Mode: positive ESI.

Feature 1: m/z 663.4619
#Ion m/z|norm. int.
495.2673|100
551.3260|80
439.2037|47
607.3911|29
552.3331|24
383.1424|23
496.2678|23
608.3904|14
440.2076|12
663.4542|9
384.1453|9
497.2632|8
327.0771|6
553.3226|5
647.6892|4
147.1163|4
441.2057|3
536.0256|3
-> Likely Tris(2,4-di-tert-butylphenyl)phosphate, CC(C)(C)c1ccc(OP(=O)(Oc2ccc(C(C)(C)C)cc2C(C)(C)C)Oc2ccc(C(C)(C)C)cc2C(C)(C)C)c(C(C)(C)C)c1 (C42H63O4P, [M+H]+). Estimated probability 0.83. It comes off at 7.0 min.
Peak assignments: 663.4542 = precursor; 607.3911 = C38H56O4P+ (loss of C4H8); 551.3260 = C34H48O4P+; 495.2673 = C30H40O4P+; 439.2037 = C26H32O4P+; 383.1424 = C22H24O4P+
Ranked candidates for C42H63O4P [M+H]+: Tris(2,4-di-tert-butylphenyl)phosphate, CC(C)(C)c1ccc(OP(=O)(Oc2ccc(C(C)(C)C)cc2C(C)(C)C)Oc2ccc(C(C)(C)C)cc2C(C)(C)C)c(C(C)(C)C)c1, p=83%; none of these, p=17%

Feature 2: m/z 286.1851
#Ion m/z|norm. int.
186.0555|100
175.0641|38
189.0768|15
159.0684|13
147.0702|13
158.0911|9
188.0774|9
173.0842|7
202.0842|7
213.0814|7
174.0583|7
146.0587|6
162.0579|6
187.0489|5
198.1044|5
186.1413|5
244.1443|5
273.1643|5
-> Probably not a sample metabolite as such: calcium adduct ion, CaC17H28N+. Estimated probability 0.73. It comes off at 6.7 min.

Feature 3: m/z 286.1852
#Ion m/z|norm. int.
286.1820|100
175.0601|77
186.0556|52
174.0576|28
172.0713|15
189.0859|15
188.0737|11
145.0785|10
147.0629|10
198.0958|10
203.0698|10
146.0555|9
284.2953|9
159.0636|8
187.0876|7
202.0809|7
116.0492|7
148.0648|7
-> Probably not a sample metabolite as such: calcium adduct ion, CaC15H29NNa+. A better scan would help confirm this. Estimated probability 0.56. It comes off at 6.7 min.

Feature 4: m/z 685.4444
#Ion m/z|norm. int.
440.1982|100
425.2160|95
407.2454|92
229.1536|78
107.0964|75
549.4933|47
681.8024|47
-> Composition C42H63NaO4P+; not identified further. Another ion of the same compound would help confirm this. It comes off at 6.8 min.

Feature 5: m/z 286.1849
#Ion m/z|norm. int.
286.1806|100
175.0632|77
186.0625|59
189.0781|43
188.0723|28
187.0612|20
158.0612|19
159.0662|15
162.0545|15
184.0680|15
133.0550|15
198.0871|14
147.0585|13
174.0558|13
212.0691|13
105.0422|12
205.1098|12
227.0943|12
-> Probably not a sample metabolite as such: calcium adduct ion, CaC15H29NNa+. A better scan would help confirm this. Estimated probability 0.51. It comes off at 6.9 min.

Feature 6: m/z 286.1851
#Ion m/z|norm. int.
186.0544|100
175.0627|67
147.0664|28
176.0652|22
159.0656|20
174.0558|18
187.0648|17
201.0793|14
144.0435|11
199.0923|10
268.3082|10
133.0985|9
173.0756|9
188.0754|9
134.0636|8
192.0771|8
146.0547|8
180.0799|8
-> Probably not a sample metabolite as such: calcium adduct ion, CaC15H29NNa+. A better scan would help confirm this. Estimated probability 0.54. It comes off at 6.8 min.

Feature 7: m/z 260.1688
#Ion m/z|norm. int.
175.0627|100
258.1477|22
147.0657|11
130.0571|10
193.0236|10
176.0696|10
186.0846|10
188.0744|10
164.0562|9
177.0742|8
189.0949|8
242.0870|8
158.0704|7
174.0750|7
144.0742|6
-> Probably not a sample metabolite as such: calcium adduct ion, CaC15H26N+. A better scan would help confirm this. Estimated probability 0.68. It comes off at 6.8 min.

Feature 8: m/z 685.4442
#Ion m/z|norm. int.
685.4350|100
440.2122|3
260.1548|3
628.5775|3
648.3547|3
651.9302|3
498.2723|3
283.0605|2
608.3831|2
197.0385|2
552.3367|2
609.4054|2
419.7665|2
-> Best ion formula, uncertain: C42H63NaO4P+. Another ion of the same compound would help confirm this. It comes off at 6.8 min.

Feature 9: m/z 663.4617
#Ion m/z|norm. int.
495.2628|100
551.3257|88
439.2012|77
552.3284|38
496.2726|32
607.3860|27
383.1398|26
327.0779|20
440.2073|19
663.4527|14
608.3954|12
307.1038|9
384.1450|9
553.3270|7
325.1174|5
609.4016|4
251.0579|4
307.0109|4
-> Likely Tris(2,4-di-tert-butylphenyl)phosphate, CC(C)(C)c1ccc(OP(=O)(Oc2ccc(C(C)(C)C)cc2C(C)(C)C)Oc2ccc(C(C)(C)C)cc2C(C)(C)C)c(C(C)(C)C)c1 (C42H63O4P, [M+H]+). Estimated probability 0.84. It comes off at 6.9 min.
Peak assignments: 663.4527 = precursor; 607.3860 = C38H56O4P+ (loss of C4H8); 551.3257 = C34H48O4P+; 495.2628 = C30H40O4P+; 439.2012 = C26H32O4P+; 383.1398 = C22H24O4P+
Ranked candidates for C42H63O4P [M+H]+: Tris(2,4-di-tert-butylphenyl)phosphate, CC(C)(C)c1ccc(OP(=O)(Oc2ccc(C(C)(C)C)cc2C(C)(C)C)Oc2ccc(C(C)(C)C)cc2C(C)(C)C)c(C(C)(C)C)c1, p=84%; none of these, p=16%

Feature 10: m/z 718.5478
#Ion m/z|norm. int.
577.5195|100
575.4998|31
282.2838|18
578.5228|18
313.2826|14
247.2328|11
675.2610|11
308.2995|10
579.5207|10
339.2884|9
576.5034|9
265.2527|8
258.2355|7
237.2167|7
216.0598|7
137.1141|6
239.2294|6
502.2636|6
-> Best ion formula, uncertain: C39H77NO8P+. A better scan would help confirm this. Estimated probability 0.83. It comes off at 6.7 min.
Peak assignments: 577.5195 = C37H69O4+; 339.2884 = C21H39O3+; 265.2527 = C18H33O+

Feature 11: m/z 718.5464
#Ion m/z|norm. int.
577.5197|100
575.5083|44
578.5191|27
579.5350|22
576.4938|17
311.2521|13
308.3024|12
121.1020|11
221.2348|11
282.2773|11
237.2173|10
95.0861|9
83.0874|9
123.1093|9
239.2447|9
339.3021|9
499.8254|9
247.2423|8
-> Likely formula C39H76NO8P ([M+H]+, ion C39H77NO8P+). A better scan would help confirm this. Estimated probability 0.84. It comes off at 6.9 min.
Peak assignments: 579.5350 = C37H71O4+; 577.5197 = C37H69O4+; 575.5083 = C37H67O4+; 339.3021 = C25H39+; 282.2773 = C18H36NO+; 247.2423 = C18H31+; 121.1020 = C9H13+; 95.0861 = C7H11+

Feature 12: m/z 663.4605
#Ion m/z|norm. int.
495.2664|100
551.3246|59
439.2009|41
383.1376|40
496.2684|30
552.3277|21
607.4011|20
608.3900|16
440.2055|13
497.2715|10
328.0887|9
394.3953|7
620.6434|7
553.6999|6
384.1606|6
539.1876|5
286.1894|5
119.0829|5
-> Likely Tris(2,4-di-tert-butylphenyl)phosphate, CC(C)(C)c1ccc(OP(=O)(Oc2ccc(C(C)(C)C)cc2C(C)(C)C)Oc2ccc(C(C)(C)C)cc2C(C)(C)C)c(C(C)(C)C)c1 (C42H63O4P, [M+H]+). Estimated probability 0.74. It comes off at 6.8 min.
Peak assignments: 551.3246 = C34H48O4P+; 495.2664 = C30H40O4P+; 439.2009 = C26H32O4P+; 383.1376 = C22H24O4P+
Ranked candidates for C42H63O4P [M+H]+: Tris(2,4-di-tert-butylphenyl)phosphate, CC(C)(C)c1ccc(OP(=O)(Oc2ccc(C(C)(C)C)cc2C(C)(C)C)Oc2ccc(C(C)(C)C)cc2C(C)(C)C)c(C(C)(C)C)c1, p=74%; none of these, p=26%

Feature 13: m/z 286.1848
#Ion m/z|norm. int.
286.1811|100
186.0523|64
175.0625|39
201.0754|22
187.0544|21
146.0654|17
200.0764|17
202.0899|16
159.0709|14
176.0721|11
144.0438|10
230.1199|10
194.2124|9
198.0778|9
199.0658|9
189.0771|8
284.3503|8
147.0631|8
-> Probably not a sample metabolite as such: calcium adduct ion, CaC15H29NNa+. A better scan would help confirm this. Estimated probability 0.57. It comes off at 6.9 min.

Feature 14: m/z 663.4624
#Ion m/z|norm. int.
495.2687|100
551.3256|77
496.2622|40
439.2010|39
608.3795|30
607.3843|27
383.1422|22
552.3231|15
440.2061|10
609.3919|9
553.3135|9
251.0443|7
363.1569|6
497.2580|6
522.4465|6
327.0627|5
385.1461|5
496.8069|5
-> Best ion formula, uncertain: C42H64O4P+. A better scan would help confirm this. Estimated probability 0.61. It comes off at 6.8 min.
Peak assignments: 607.3843 = C38H56O4P+ (loss of C4H8); 551.3256 = C34H48O4P+; 495.2687 = C30H40O4P+; 439.2010 = C26H32O4P+; 383.1422 = C22H24O4P+; 251.0443 = C12H12O4P+
Ranked candidates for C42H63O4P [M+H]+: Tris(2,4-di-tert-butylphenyl)phosphate, CC(C)(C)c1ccc(OP(=O)(Oc2ccc(C(C)(C)C)cc2C(C)(C)C)Oc2ccc(C(C)(C)C)cc2C(C)(C)C)c(C(C)(C)C)c1, p=18%; none of these, p=82%

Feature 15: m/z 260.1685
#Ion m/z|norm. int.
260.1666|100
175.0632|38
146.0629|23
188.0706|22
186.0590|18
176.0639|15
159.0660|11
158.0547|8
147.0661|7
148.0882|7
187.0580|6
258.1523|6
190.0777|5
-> Tentatively 2-heptyl-3-hydroxy-4(1H)-Quinolone, CCCCCCCc1nc2ccccc2c(O)c1O (C16H21NO2, [M+H]+). It comes off at 7.0 min.

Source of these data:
Source: Pseudomonas aeruginosa
Instrument: microTOF LC
Study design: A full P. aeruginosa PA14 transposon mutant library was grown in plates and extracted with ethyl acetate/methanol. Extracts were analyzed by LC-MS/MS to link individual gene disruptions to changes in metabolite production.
Strain: PA14
Extract: ethyl acetate/methanol
Genotype: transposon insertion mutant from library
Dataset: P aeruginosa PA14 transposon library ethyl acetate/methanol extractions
Keywords: proteomics
